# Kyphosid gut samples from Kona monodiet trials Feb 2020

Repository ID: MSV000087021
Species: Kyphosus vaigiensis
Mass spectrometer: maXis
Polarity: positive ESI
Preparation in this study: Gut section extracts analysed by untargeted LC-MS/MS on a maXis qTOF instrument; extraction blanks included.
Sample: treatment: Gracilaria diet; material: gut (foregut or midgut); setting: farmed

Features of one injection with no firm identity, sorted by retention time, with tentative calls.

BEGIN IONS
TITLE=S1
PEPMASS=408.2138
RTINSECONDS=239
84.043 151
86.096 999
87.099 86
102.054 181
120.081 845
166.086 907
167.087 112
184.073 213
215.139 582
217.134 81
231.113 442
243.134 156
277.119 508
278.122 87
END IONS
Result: Peaks explained: 215.139 C10H19N2O3+, 166.086 C9H12NO2+, 120.081 C8H10N+, 86.096 C5H12N+. C20H30N3O6+; most likely C20H29N3O6 as [M+H]+. No structure assigned.
Possible structures for C20H29N3O6 [M+H]+ (probability): Ile-Glu-Phe, CCC(C)C(N)C(=O)NC(CCC(=O)O)C(=O)NC(Cc1ccccc1)C(=O)O: 0.17; Leu-Glu-Phe, CC(C)CC(N)C(=O)NC(CCC(=O)O)C(=O)NC(Cc1ccccc1)C(=O)O: 0.13; none of these: 0.70

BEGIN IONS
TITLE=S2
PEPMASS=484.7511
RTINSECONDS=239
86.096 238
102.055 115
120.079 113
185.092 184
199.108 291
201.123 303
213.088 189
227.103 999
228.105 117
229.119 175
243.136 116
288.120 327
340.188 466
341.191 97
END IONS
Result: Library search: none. No confident formula. Fragments with one fitting formula: 102.055 C4H8NO2+, 86.096 C5H12N+. Often a marker: 86.096 (leucine or isoleucine immonium); isomers are possible.

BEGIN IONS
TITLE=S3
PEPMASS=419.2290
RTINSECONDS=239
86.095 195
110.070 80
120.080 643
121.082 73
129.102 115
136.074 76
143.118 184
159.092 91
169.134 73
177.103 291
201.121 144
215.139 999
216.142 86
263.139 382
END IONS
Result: Best ion formula, uncertain: C21H31N4O5+.

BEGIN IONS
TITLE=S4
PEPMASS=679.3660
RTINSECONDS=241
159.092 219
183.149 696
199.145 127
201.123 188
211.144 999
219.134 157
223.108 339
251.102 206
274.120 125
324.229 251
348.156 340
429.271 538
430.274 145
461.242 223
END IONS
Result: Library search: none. No confident formula.

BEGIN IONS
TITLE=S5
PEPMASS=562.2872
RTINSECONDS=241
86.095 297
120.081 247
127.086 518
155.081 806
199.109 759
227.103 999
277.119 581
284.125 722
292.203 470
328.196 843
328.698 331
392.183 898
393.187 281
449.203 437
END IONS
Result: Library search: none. No confident formula. Fragments with one fitting formula: 155.081 C7H11N2O2+, 127.086 C6H11N2O+, 120.081 C8H10N+. Often a marker: 120.081 (phenylalanine immonium); isomers are possible.

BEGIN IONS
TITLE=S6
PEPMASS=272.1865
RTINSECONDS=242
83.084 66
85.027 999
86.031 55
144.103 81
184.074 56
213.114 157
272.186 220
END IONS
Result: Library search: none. Ranked ion formulas (unconfirmed): C14H26NO4+ 0.15. Fragments with one fitting formula: 85.027 C4H5O2+.

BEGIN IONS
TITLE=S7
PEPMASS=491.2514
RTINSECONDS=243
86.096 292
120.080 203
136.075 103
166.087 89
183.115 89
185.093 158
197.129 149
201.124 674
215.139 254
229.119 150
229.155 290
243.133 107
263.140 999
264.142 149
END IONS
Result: Main product ions: 263.140 C14H19N2O3+, 229.155 C11H21N2O3+, 201.124 C9H17N2O3+, 86.096 C5H12N+. Best ion formula, uncertain: C24H35N4O7+.
Possible structures for C24H34N4O7 [M+H]+ (probability): CCC(C)C(NC(=O)C(N)CC(=O)O)C(=O)N1CCCC1C(=O)NC(Cc1ccccc1)C(=O)O: 0.21; none of these: 0.79

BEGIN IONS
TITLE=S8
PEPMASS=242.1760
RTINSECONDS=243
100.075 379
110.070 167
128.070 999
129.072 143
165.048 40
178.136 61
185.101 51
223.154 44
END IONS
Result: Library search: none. Ranked ion formulas (unconfirmed): C13H24NO3+ 0.42. Fragments with one fitting formula: 128.070 C6H10NO2+.

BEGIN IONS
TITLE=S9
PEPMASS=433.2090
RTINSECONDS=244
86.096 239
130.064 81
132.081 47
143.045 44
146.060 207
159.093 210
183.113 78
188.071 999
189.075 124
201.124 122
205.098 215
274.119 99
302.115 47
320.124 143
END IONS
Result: Assigned ions: 320.124 C15H18N3O5+, 205.098 C11H13N2O2+, 201.124 C9H17N2O3+, 188.071 C11H10NO2+, 146.060 C9H8NO+, 86.096 C5H12N+. Tentatively CCC(C)C(N)C(=O)NC(CC(=O)O)C(=O)NC(Cc1c[nH]c2ccccc12)C(=O)O or a related isomer (C21H28N4O6, [M+H]+). Class: Polypeptides.
Possible structures for C21H28N4O6 [M+H]+ (probability): CCC(C)C(N)C(=O)NC(CC(=O)O)C(=O)NC(Cc1c[nH]c2ccccc12)C(=O)O: 0.60; none of these: 0.40

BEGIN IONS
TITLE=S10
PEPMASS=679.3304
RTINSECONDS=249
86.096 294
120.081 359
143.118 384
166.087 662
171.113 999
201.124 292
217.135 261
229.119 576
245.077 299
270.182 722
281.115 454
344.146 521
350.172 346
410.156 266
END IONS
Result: Best ion formula, uncertain: C31H47N6O11+.

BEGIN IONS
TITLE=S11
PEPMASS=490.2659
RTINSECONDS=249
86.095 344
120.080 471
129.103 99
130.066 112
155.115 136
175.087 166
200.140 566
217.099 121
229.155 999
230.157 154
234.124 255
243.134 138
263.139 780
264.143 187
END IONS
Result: C24H36N5O6+; most likely C24H35N5O6 as [M+H]+. No structure assigned.

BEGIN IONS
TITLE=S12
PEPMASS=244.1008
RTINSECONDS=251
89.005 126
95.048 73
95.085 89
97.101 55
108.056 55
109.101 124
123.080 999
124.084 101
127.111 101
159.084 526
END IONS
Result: Best ion formula, uncertain: C11H18NO3S+.

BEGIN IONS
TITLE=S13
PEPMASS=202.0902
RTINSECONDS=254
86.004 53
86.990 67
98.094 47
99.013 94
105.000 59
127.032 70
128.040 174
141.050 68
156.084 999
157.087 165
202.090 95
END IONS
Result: Best ion formula, uncertain: C9H16NO2S+.

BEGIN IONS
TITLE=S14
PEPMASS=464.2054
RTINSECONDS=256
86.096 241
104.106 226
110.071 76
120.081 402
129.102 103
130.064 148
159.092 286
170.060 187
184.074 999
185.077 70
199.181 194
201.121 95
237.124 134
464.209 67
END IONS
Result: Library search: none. No confident formula. Fragments with one fitting formula: 130.064 C9H8N+, 129.102 C6H13N2O+, 120.081 C8H10N+, 110.071 C5H8N3+, 86.096 C5H12N+. Often a marker: 120.081 (phenylalanine immonium); isomers are possible.

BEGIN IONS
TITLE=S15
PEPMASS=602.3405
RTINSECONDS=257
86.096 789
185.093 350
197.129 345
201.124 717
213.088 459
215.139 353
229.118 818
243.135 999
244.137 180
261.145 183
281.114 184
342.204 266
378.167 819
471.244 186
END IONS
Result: Best ion formula, uncertain: C27H48N5O10+.
Possible structures for C27H47N5O10 [M+H]+ (probability): CCC(C)C(N)C(=O)NC(CC(=O)O)C(=O)NC(CCC(=O)O)C(=O)NC(C(=O)NC(CC(C)C)C(=O)O)C(C)CC: 0.07; CCC(C)C(N)C(=O)NC(CCC(=O)O)C(=O)NC(C(=O)NC(CCC(=O)O)C(=O)NC(C(=O)O)C(C)CC)C(C)C (in silico): 0.03; none of these: 0.90

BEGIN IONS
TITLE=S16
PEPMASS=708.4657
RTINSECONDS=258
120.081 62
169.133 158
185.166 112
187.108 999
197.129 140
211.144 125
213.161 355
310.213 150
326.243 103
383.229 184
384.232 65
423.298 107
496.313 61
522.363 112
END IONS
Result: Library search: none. No confident formula. Fragments with one fitting formula: 169.133 C9H17N2O+, 120.081 C8H10N+.

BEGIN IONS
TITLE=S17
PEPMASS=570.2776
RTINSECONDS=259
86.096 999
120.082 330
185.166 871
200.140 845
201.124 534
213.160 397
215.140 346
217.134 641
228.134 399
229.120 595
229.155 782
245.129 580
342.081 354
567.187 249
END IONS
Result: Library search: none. No confident formula. Fragments with one fitting formula: 86.096 C5H12N+.

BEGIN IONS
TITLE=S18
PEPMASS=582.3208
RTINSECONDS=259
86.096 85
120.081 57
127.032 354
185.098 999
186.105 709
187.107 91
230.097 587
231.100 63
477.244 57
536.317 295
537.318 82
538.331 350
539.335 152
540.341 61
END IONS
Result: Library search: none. No confident formula. Fragments with one fitting formula: 120.081 C8H10N+, 86.096 C5H12N+.

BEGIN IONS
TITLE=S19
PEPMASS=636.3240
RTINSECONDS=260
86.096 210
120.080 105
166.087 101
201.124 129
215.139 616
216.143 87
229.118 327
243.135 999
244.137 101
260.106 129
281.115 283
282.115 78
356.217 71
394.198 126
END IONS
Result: C30H46N5O10+; most likely C30H45N5O10 as [M+H]+. No structure assigned.

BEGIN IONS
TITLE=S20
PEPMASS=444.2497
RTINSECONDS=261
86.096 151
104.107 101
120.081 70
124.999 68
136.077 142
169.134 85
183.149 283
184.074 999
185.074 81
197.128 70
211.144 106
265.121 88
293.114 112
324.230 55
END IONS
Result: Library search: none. No confident formula. Fragments with one fitting formula: 169.134 C9H17N2O+, 120.081 C8H10N+, 104.107 C5H14NO+, 86.096 C5H12N+.

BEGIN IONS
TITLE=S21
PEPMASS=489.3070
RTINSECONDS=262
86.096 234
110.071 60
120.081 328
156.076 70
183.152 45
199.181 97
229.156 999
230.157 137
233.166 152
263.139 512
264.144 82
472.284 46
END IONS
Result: Main product ions: 263.139 C14H19N2O3+, 199.181 C11H23N2O+, 120.081 C8H10N+, 86.096 C5H12N+. C26H41N4O5+; most likely C26H40N4O5 as [M+H]+. No structure assigned.

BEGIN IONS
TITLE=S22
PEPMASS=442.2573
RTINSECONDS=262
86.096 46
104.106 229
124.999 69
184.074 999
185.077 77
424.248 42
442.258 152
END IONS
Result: Tentatively the lipid LPC 11:0;O (C19H40NO8P, [M+H]+).

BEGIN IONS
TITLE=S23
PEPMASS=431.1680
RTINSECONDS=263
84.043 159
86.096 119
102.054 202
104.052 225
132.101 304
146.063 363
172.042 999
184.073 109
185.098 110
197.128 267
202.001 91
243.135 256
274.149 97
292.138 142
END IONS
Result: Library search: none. No confident formula. Fragments with one fitting formula: 86.096 C5H12N+.

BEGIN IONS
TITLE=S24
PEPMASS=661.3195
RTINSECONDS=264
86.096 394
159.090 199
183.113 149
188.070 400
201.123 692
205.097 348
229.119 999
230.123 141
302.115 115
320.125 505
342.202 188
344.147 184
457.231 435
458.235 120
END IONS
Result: C31H45N6O10+; most likely C31H44N6O10 as [M+H]+. No structure assigned.
Possible structures for C31H44N6O10 [M+H]+ (probability): CCC(C)C(NC(=O)C(CC(=O)O)NC(=O)C(N)CC(C)C)C(=O)NC(CC(=O)O)C(=O)NC(Cc1c[nH]c2ccccc12)C(=O)O (in silico): 0.11; CC(C)CC(NC(=O)C(NC(=O)C(N)CCC(=O)O)C(C)C)C(=O)NC(Cc1c[nH]c2ccccc12)C(=O)NC(CC(=O)O)C(=O)O: 0.04; none of these: 0.85

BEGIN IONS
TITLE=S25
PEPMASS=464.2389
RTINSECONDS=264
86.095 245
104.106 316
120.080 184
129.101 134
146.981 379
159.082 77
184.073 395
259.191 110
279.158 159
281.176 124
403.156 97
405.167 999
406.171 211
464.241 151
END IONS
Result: Best ion formula, uncertain: C19H40NNaO8P+.

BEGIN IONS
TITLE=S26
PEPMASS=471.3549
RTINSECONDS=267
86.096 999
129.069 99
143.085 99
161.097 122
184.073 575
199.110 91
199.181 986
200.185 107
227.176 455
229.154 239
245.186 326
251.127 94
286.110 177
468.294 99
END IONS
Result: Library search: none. No confident formula. Fragments with one fitting formula: 143.085 C11H11+, 86.096 C5H12N+.

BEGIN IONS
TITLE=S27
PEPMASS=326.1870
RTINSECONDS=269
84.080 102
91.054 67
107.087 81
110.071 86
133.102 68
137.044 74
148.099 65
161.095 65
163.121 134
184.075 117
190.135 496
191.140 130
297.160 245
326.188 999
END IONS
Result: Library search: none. Ranked ion formulas (unconfirmed): C19H24N3O2+ 0.43. Fragments with one fitting formula: 110.071 C5H8N3+, 91.054 C7H7+. Often a marker: 110.071 (histidine immonium); isomers are possible.

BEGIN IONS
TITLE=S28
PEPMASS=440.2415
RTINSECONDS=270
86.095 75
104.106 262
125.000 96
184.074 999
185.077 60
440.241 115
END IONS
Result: C19H39NO8P+; most likely C19H38NO8P as [M+H]+. No structure assigned. This scan alone may not settle the call.
Possible structures for C19H39NO8P [M]+ (probability): CCCCCC(=O)OC(COC(=O)CCCC)COP(=O)(O)OCC[N+](C)(C)C: 0.07; none of these: 0.93

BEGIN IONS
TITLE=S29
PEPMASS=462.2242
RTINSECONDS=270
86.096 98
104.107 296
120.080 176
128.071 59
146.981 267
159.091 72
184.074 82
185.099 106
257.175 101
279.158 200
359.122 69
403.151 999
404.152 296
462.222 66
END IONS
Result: Best ion formula, uncertain: C19H38NNaO8P+. Another ion of the same compound would help confirm this.
